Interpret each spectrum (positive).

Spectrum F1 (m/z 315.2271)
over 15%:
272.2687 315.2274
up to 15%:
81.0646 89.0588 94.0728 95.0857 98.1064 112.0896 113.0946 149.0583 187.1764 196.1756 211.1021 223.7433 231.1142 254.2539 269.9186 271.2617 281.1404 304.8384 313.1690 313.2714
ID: By mass alone: 95.0857 C7H11+, 89.0588 C4H9O2+. No confident formula. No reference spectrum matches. tR 7.8 min.

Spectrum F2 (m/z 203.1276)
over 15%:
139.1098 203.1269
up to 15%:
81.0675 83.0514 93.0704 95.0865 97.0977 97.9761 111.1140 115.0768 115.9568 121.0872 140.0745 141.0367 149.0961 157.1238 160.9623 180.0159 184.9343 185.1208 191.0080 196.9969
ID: Likely formula C10H18O4 ([M+H]+, ion C10H19O4+). tR 3.4 min.

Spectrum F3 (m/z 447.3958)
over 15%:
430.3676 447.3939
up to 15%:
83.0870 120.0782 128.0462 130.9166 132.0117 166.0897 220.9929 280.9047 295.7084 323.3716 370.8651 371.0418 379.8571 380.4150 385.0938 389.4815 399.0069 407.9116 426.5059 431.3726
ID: Precursor loses NH3 to 430.3676. Candidate ion formulas, none certain: C28H51N2O2+ 0.22. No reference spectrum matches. tR 4.7 min.

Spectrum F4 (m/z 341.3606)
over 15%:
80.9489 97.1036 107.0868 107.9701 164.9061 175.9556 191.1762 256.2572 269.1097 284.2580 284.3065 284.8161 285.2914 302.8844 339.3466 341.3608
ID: Best ion formula, uncertain: C22H46NO+. The selected precursor is its M+1 isotope peak. tR 8.4 min.

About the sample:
Source: Homo sapiens
Mass spectrometer: impact
Study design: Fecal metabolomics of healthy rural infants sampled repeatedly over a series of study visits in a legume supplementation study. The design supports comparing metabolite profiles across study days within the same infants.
Clinical group: healthy
Material: feces
Method: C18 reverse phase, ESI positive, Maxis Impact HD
Time: day 6
Extract: ethanol-water (9:1)
Study: Malawi Legume Study
Keywords: Stool, metabolomics
